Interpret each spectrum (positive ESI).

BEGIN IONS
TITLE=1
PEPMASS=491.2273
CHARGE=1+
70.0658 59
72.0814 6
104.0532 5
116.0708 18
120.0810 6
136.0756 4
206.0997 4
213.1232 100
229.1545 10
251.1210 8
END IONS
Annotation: Fragments with one fitting formula: 120.0810 C8H10N+, 116.0708 C5H10NO2+, 72.0814 C4H10N+, 70.0658 C4H8N+. Commonly read as 70.0658 (proline immonium), though other structures fit. Retention 5.0 min.

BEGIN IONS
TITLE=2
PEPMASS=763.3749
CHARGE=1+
70.0658 100 C4H8N+
84.0449 16 C4H6NO+
86.0606 23 C4H8NO+
86.0968 26 C5H12N+
110.0715 12 C5H8N3+
120.0811 19 C8H10N+
143.0818 14 C6H11N2O2+
171.0766 19 C7H11N2O3+
177.1018 12 C10H13N2O+
229.1539 17 C11H21N2O3+
END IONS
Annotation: C36H52N8NaO9+; most likely C36H52N8O9 as [M+Na]+. No structure assigned. Another ion of the same compound would help confirm this. Retention 5.0 min.

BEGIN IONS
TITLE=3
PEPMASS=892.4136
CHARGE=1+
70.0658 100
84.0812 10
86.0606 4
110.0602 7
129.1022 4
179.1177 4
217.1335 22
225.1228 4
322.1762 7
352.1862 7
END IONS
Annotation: Fragments with one fitting formula: 110.0602 C6H8NO+, 84.0812 C5H10N+, 70.0658 C4H8N+. Commonly read as 70.0658 (proline immonium), though other structures fit. Retention 5.0 min.

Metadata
The study covers: Bacteroides thetaiotaomicron VPI-5482, Bacteroides vulgatus ATCC 8482, Akkermansia muciniphila ATCC BAA-835
Instrument: Q Exactive
Method: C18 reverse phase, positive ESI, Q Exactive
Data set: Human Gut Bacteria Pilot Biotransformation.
